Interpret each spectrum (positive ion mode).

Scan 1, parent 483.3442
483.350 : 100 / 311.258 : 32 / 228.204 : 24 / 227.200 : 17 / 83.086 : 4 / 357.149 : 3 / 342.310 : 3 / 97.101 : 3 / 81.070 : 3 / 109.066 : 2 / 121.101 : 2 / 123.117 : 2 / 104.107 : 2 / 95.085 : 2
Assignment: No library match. No confident formula. Small ions: 121.101 C9H13+, 104.107 C5H14NO+, 97.101 C7H13+, 95.085 C7H11+, 83.086 C6H11+, 81.070 C6H9+. tR 10.6 min.

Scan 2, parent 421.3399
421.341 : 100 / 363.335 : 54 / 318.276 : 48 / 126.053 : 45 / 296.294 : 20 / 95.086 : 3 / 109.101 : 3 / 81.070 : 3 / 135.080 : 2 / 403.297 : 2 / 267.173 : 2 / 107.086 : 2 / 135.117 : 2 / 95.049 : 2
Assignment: Likely pendecamaine, CCCCCCCCCCCCCCCC(=O)NCCC[N+](C)(C)CC(=O)[O-] or a close isomer (C23H46N2O3, [M+Na]+). (p = 0.77). tR 10.2 min.
Annotated peaks: 81.070 C6H9+; 95.086 C7H11+; 109.101 C8H13+; 126.053 C4H9NNaO2+; 135.080 C9H11O+; 296.294 C19H38NO+; 318.276 C19H37NNaO+; 363.335 C21H44N2NaO+ loss of C2H2O2; 421.341 precursor
Structure candidates for C23H46N2O3 [M+Na]+, most likely first: pendecamaine, CCCCCCCCCCCCCCCC(=O)NCCC[N+](C)(C)CC(=O)[O-], p=0.77; not listed, p=0.23

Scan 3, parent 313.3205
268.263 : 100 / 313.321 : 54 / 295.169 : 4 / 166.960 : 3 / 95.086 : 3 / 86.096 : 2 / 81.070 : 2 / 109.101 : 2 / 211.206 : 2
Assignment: Likely N-[3-(dimethylamino)propyl]tetradecanamide, CCCCCCCCCCCCCC(=O)NCCCN(C)C or a close isomer (C19H40N2O, [M+H]+). Likely class: Fatty Acyls. (p = 0.79). tR 9.8 min.
Annotated peaks: 268.263 C17H34NO+ loss of C2H7N; 313.321 precursor
Structure candidates for C19H40N2O [M+H]+, most likely first: N-[3-(dimethylamino)propyl]tetradecanamide, CCCCCCCCCCCCCC(=O)NCCCN(C)C, p=0.79; not listed, p=0.21

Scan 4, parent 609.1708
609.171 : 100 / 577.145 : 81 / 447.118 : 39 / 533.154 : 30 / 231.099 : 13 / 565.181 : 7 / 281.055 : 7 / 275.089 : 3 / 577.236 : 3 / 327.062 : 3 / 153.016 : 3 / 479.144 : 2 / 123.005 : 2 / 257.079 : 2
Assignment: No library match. No confident formula. Precursor loses CH4O to 577.145, C6H10O5 to 447.118. tR 9.9 min.

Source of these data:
Source given for the study: environmental samples
MS platform: Q Exactive
Material: seawater dissolved organic matter
Method: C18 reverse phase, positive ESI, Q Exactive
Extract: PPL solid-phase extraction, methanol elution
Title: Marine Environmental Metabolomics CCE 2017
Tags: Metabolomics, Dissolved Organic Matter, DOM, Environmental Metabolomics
